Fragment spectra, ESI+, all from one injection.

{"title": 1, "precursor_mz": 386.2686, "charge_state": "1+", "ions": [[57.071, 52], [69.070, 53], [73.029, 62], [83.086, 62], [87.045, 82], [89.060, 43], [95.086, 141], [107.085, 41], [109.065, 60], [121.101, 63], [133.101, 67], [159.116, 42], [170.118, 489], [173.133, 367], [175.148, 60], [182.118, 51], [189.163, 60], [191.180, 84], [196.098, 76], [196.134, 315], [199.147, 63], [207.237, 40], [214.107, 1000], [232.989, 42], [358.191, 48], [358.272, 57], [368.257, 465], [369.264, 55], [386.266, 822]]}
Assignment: Fragments with one fitting formula: 173.133 C13H17+, 170.118 C9H16NO2+, 121.101 C9H13+, 109.065 C7H9O+, 95.086 C7H11+, 87.045 C4H7O2+, 83.086 C6H11+, 73.029 C3H5O2+, 69.070 C5H9+. It comes off at 9.7 min.

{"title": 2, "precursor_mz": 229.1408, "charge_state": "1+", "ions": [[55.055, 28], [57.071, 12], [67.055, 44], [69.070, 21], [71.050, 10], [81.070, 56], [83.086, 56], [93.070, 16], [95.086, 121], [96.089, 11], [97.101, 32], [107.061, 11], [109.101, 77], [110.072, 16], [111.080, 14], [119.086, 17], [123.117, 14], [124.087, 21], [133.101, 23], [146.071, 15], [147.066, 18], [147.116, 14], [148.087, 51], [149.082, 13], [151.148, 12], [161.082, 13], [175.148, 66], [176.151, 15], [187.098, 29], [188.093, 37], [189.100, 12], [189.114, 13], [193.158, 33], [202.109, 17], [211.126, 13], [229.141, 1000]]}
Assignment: Fragments with one fitting formula: 148.087 C8H10N3+, 124.087 C6H10N3+, 110.072 C5H8N3+, 107.061 C6H7N2+, 57.071 C4H9+. It comes off at 9.7 min.

{"title": 3, "precursor_mz": 270.1459, "charge_state": "1+", "ions": [[56.050, 69, "C3H6N+"], [57.071, 109, "C4H9+"], [59.061, 78, "C2H7N2+"], [67.055, 69, "C5H7+"], [69.071, 110, "C5H9+"], [70.065, 70, "C4H8N+"], [71.086, 83, "C5H11+"], [81.070, 237, "C6H9+"], [83.086, 81, "C6H11+"], [95.086, 111, "C7H11+"], [97.102, 88, "C7H13+"], [107.086, 101, "C8H11+"], [109.102, 115, "C8H13+"], [110.072, 127, "C5H8N3+"], [120.055, 70, "C6H6N3+"], [123.117, 200, "C9H15+"], [124.086, 102, "C6H10N3+"], [135.117, 84, "C10H15+"], [136.087, 78, "C7H10N3+"], [147.067, 101, "C9H9NO+•"], [148.086, 104, "C8H10N3+"], [149.082, 92], [163.098, 63], [184.889, 109], [186.076, 82, "C8H12NO4+ loss of C4H8N2"], [187.098, 118], [188.092, 196, "C8H14NO4+ loss of C4H6N2"], [189.113, 97, "C9H17O4+ loss of C3H3N3"], [211.098, 64, "C11H15O4+ loss of CH5N3"], [227.104, 83, "C10H15N2O4+ loss of C2H5N"], [228.124, 111, "C11H18NO4+ loss of CH2N2"], [229.120, 215, "C10H17N2O4+ loss of C2H3N"], [243.135, 90, "C11H19N2O4+ loss of HCN"], [251.200, 92], [253.119, 103, "C12H17N2O4+ loss of NH3"], [270.144, 1000, "C12H20N3O4+ (precursor)"]]}
Assignment: Ion formula probably C12H20N3O4+. This spectrum alone may not be enough to confirm it. Confidence 0.53. It comes off at 9.9 min.

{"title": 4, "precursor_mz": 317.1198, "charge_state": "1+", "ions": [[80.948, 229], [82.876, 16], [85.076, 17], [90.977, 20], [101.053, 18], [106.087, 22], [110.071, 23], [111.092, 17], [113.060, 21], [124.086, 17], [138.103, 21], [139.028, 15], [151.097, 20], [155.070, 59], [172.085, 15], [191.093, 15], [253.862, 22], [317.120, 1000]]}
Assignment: Fragments with one fitting formula: 155.070 C8H11O3+, 138.103 C7H12N3+, 113.060 C6H9O2+, 111.092 C6H11N2+, 110.071 C5H8N3+, 106.087 C4H12NO2+, 85.076 C4H9N2+. It comes off at 9.7 min.

{"title": 5, "precursor_mz": 332.2785, "charge_state": "1+", "ions": [[57.071, 77, "C4H9+"], [58.066, 74], [59.050, 40, "C3H7O+"], [69.070, 48, "C5H9+"], [71.086, 43, "C5H11+"], [81.070, 41, "C6H9+"], [83.086, 144, "C6H11+"], [91.055, 271, "C7H7+"], [93.070, 136, "C7H9+"], [95.086, 468, "C7H11+"], [97.065, 55, "C6H9O+"], [97.102, 43, "C7H13+"], [107.086, 267, "C8H11+"], [109.101, 311, "C8H13+"], [119.086, 47, "C9H11+"], [121.101, 197, "C9H13+"], [135.117, 1000, "C10H15+"], [136.120, 40], [149.132, 61, "C11H17+"], [153.127, 243, "C10H17O+"], [191.179, 509], [209.190, 55], [240.268, 62, "C16H34N+ loss of C2H4O4"], [291.866, 75]]}
Assignment: Likely formula C18H34O4 ([M+NH4]+, ion C18H38NO4+). Confidence 0.88. It comes off at 9.7 min.
Chance of each structure for C18H34O4 [M+NH4]+: 0.18 CC(C)CC(C)(C#CC(C)(CC(C)C)OCCO)OCCO; 0.82 other

{"title": 6, "precursor_mz": 209.1031, "charge_state": "1+", "ions": [[56.050, 271, "C3H6N+"], [59.061, 345, "C2H7N2+"], [70.066, 358, "C4H8N+"], [83.061, 363, "C4H7N2+"], [85.076, 265, "C4H9N2+"], [97.076, 538, "C5H9N2+"], [98.072, 392, "C4H8N3+"], [109.076, 333, "C6H9N2+"], [110.072, 565, "C5H8N3+ loss of C4H5NO2"], [111.055, 234, "C5H7N2O+ loss of C4H6N2O"], [111.092, 549, "C6H11N2+ loss of C3H2N2O2"], [112.087, 442, "C5H10N3+ loss of C4H3NO2"], [117.960, 671], [122.071, 395, "C6H8N3+ loss of C3H5NO2"], [123.092, 287, "C7H11N2+ loss of C2H2N2O2"], [124.087, 495, "C6H10N3+ loss of C3H3NO2"], [125.082, 238, "C5H9N4+ loss of C4H4O2"], [126.102, 250, "C6H12N3+ loss of C3HNO2"], [136.087, 279, "C7H10N3+ loss of C2H3NO2"], [137.082, 264, "C6H9N4+ loss of C3H4O2"], [138.103, 530, "C7H12N3+ loss of C2HNO2"], [139.098, 247, "C6H11N4+ loss of C3H2O2"], [149.081, 243], [150.066, 329, "C7H8N3O+ loss of C2H5NO"], [150.102, 673, "C8H12N3+ loss of CHNO2"], [152.118, 281], [153.113, 237, "C7H13N4+ loss of C2O2"], [163.098, 1000, "C8H11N4+ loss of CH2O2"], [164.082, 526, "C8H10N3O+ loss of CH3NO"], [165.113, 374, "C8H13N4+ loss of CO2"], [166.097, 302, "C8H12N3O+ loss of HNCO"], [166.109, 397], [166.134, 236], [167.092, 369, "C7H11N4O+ loss of C2H2O"], [191.129, 302], [209.104, 480, "C9H13N4O2+ (precursor)"]]}
Assignment: Ion formula probably C9H13N4O2+. Confidence 0.88. It comes off at 9.8 min.

{"title": 7, "precursor_mz": 294.2272, "charge_state": "1+", "ions": [[57.071, 149, "C4H9+"], [58.066, 45], [59.050, 1000, "C3H7O+"], [87.044, 192, "C4H7O2+"], [90.977, 396], [101.060, 281, "C5H9O2+"], [115.112, 112, "C7H15O+"], [115.964, 61], [158.964, 128], [173.154, 121, "C10H21O2+"], [184.889, 47], [229.956, 44], [248.161, 200]]}
Assignment: Ion formula probably C14H32NO5+. Confidence 0.82. It comes off at 9.7 min.

{"title": 8, "precursor_mz": 282.2787, "charge_state": "1+", "ions": [[55.055, 127, "C4H7+"], [57.071, 282, "C4H9+"], [69.070, 382, "C5H9+"], [71.086, 146, "C5H11+"], [81.070, 253, "C6H9+"], [83.086, 268, "C6H11+"], [85.102, 66, "C6H13+"], [87.045, 89], [89.060, 297], [93.070, 64, "C7H9+"], [95.086, 239, "C7H11+"], [97.102, 307, "C7H13+"], [100.076, 68, "C5H10NO+"], [107.086, 69, "C8H11+"], [109.101, 181, "C8H13+"], [111.117, 174, "C8H15+"], [116.972, 59], [121.101, 129, "C9H13+"], [134.096, 81], [135.117, 172, "C10H15+"], [149.132, 152, "C11H17+"], [177.164, 60], [200.093, 63], [208.884, 172], [213.889, 289], [217.871, 65], [218.869, 81], [231.900, 506], [235.882, 145], [236.880, 329], [241.883, 319], [247.242, 175, "C18H31+ loss of H2O + NH3"], [254.915, 301], [259.896, 324], [265.253, 89, "C18H33O+ loss of NH3"], [282.278, 1000, "C18H36NO+ (precursor)"]]}
Assignment: Ion formula C18H36NO+; adduct and structure open. Likely class: Fatty Acyls. Confidence 0.97. It comes off at 9.8 min.

{"title": 9, "precursor_mz": 239.1489, "charge_state": "1+", "ions": [[59.050, 64, "C3H7O+"], [70.066, 92], [81.070, 67, "C6H9+"], [89.060, 1000, "C4H9O2+"], [90.977, 91], [95.086, 144, "C7H11+"], [109.101, 63, "C8H13+"], [110.072, 81], [111.092, 98], [112.087, 96], [114.102, 44], [133.086, 382, "C6H13O3+"], [138.102, 78], [151.098, 81, "C6H15O4+ loss of C4H8O2"], [153.114, 44], [239.148, 81, "C10H23O6+ (precursor)"]]}
Assignment: Tentatively pentaethylene glycol, OCCOCCOCCOCCOCCO or a related isomer (C10H22O6, [M+H]+). Confidence 0.58. It comes off at 9.7 min.
Chance of each structure for C10H22O6 [M+H]+: 0.43 pentaethylene glycol, OCCOCCOCCOCCOCCO; 0.57 other

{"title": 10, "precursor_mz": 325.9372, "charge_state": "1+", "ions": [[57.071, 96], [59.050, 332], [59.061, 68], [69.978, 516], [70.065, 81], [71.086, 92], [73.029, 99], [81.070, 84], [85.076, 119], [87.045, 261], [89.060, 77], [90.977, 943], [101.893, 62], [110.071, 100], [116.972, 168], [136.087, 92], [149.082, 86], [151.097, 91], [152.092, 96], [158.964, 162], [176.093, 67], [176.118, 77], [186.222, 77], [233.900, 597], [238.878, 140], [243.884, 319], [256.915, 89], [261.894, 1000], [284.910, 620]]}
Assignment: Reads as inorganic or metal-containing ion. Confidence 0.80. It comes off at 9.9 min.

{"title": 11, "precursor_mz": 156.0766, "charge_state": "1+", "ions": [[56.050, 99, "C3H6N+"], [58.066, 134, "C3H8N+ loss of C3H2N2O2"], [59.061, 95, "C2H7N2+ loss of C4H3NO2"], [69.045, 412, "C3H5N2+ loss of C3H5NO2"], [70.066, 219, "C4H8N+ loss of C2H2N2O2"], [71.061, 78, "C3H7N2+ loss of C3H3NO2"], [72.081, 298, "C4H10N+ loss of C2N2O2"], [73.077, 77, "C3H9N2+ loss of C3HNO2"], [83.061, 72, "C4H7N2+ loss of C2H3NO2"], [84.081, 100, "C5H10N+ loss of CN2O2"], [85.040, 68, "C3H5N2O+ loss of C3H5NO"], [85.076, 119, "C4H9N2+ loss of C2HNO2"], [86.060, 59, "C4H8NO+ loss of C2H2N2O"], [86.097, 75], [87.092, 82], [97.066, 62], [97.076, 305, "C5H9N2+ loss of CHNO2"], [98.048, 1000], [98.072, 165, "C4H8N3+ loss of C2H2O2"], [98.097, 302], [99.056, 65, "C4H7N2O+ loss of C2H3NO"], [109.076, 85], [110.071, 823, "C5H8N3+ loss of CH2O2"], [111.092, 244], [112.087, 266, "C5H10N3+ loss of CO2"], [113.071, 88, "C5H9N2O+ loss of HNCO"], [113.084, 67], [113.107, 159], [114.066, 286, "C4H8N3O+ loss of C2H2O"], [114.103, 681], [115.964, 146], [138.066, 73, "C6H8N3O+ loss of H2O"], [138.102, 217], [139.074, 782, "C6H9N3O+•"], [139.123, 119], [156.078, 156, "C6H10N3O2+ (precursor)"]]}
Assignment: Likely formula C6H9N3O2 ([M+H]+, ion C6H10N3O2+). Confidence 0.78. It comes off at 9.8 min.
Chance of each structure for C6H9N3O2 [M+H]+: 0.22 histidine, NC(Cc1c[nH]cn1)C(=O)O; 0.78 other

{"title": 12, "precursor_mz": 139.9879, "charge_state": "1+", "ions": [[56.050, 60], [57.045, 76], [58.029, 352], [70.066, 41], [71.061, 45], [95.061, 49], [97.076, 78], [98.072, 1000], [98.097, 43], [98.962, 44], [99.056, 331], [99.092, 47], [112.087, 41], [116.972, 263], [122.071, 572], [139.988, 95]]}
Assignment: Unassigned. It comes off at 9.7 min.

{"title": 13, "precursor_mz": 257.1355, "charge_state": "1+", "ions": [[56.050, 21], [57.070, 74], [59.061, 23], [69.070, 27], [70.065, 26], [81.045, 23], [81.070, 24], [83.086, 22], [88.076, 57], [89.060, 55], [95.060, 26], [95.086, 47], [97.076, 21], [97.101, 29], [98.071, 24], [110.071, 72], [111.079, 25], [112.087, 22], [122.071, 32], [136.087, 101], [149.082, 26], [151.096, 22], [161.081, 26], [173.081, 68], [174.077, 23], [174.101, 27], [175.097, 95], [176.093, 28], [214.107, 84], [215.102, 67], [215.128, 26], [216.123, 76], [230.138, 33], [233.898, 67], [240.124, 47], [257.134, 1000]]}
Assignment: Fragments with one fitting formula: 161.081 C7H13O4+, 136.087 C7H10N3+, 122.071 C6H8N3+, 112.087 C5H10N3+, 110.071 C5H8N3+, 98.071 C4H8N3+, 97.101 C7H13+, 97.076 C5H9N2+, 95.086 C7H11+, 95.060 C5H7N2+, 89.060 C4H9O2+, 88.076 C4H10NO+, 83.086 C6H11+, 81.070 C6H9+, 81.045 C4H5N2+, 69.070 C5H9+, 59.061 C2H7N2+, 57.070 C4H9+, 56.050 C3H6N+. It comes off at 9.8 min.

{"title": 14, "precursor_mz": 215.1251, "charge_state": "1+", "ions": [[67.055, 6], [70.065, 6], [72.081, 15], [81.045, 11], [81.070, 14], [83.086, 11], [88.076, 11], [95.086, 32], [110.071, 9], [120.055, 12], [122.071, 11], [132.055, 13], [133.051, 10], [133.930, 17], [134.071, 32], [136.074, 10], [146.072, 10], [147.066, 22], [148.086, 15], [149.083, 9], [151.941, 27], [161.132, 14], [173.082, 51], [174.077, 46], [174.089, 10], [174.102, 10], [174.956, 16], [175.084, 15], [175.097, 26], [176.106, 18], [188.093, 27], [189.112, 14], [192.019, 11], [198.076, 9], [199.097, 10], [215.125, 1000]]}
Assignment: Fragments with one fitting formula: 134.071 C7H8N3+, 122.071 C6H8N3+, 120.055 C6H6N3+, 110.071 C5H8N3+, 81.045 C4H5N2+, 72.081 C4H10N+, 70.065 C4H8N+. It comes off at 9.8 min.

{"title": 15, "precursor_mz": 366.3726, "charge_state": "1+", "ions": [[55.055, 165, "C4H7+"], [57.071, 379, "C4H9+"], [67.055, 111, "C5H7+"], [69.070, 461, "C5H9+"], [71.086, 272, "C5H11+"], [81.070, 296, "C6H9+"], [83.086, 602, "C6H11+"], [85.102, 208, "C6H13+"], [86.060, 96, "C4H8NO+"], [93.070, 105, "C7H9+"], [95.086, 379, "C7H11+"], [97.065, 120, "C6H9O+"], [97.101, 553, "C7H13+"], [100.076, 175, "C5H10NO+"], [107.086, 116, "C8H11+"], [109.101, 258, "C8H13+"], [111.081, 136, "C7H11O+"], [111.117, 229, "C8H15+"], [114.091, 214, "C6H12NO+"], [121.101, 185, "C9H13+"], [123.117, 154, "C9H15+"], [125.096, 129, "C8H13O+"], [125.132, 65, "C9H17+"], [128.107, 100, "C7H14NO+"], [135.117, 220, "C10H15+"], [137.132, 66, "C10H17+"], [139.112, 102, "C9H15O+"], [142.122, 85, "C8H16NO+"], [149.132, 176, "C11H17+"], [156.138, 52, "C9H18NO+"], [163.147, 80, "C12H19+"], [177.164, 59, "C13H21+"], [191.179, 54], [331.336, 233, "C24H43+ loss of H2O + NH3"], [349.346, 316, "C24H45O+ loss of NH3"], [366.372, 1000, "C24H48NO+ (precursor)"]]}
Assignment: Likely formula C24H47NO ([M+H]+, ion C24H48NO+). Likely class: Fatty Acyls. Confidence 0.95. It comes off at 9.8 min.

{"title": 16, "precursor_mz": 171.1490, "charge_state": "1+", "ions": [[55.055, 31, "C4H7+"], [59.061, 32, "C2H7N2+"], [72.045, 415, "C3H6NO+ loss of C6H13N"], [83.086, 104, "C6H11+ loss of C3H8N2O"], [89.071, 713, "C3H9N2O+ loss of C6H10"], [111.092, 30, "C6H11N2+ loss of C3H8O"], [113.107, 57, "C6H13N2+ loss of C3H6O"], [126.103, 34], [154.134, 43], [171.149, 1000, "C9H19N2O+ (precursor)"]]}
Assignment: [M+H]+ of C9H18N2O; best candidate, uncertain: 3-Cyclohexyl-1,1-dimethylurea, CN(C)C(=O)NC1CCCCC1. Confidence 0.66. It comes off at 9.8 min.
Chance of each structure for C9H18N2O [M+H]+: 0.66 3-Cyclohexyl-1,1-dimethylurea, CN(C)C(=O)NC1CCCCC1; 0.34 other

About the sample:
Acquired on: Q Exactive
Preparation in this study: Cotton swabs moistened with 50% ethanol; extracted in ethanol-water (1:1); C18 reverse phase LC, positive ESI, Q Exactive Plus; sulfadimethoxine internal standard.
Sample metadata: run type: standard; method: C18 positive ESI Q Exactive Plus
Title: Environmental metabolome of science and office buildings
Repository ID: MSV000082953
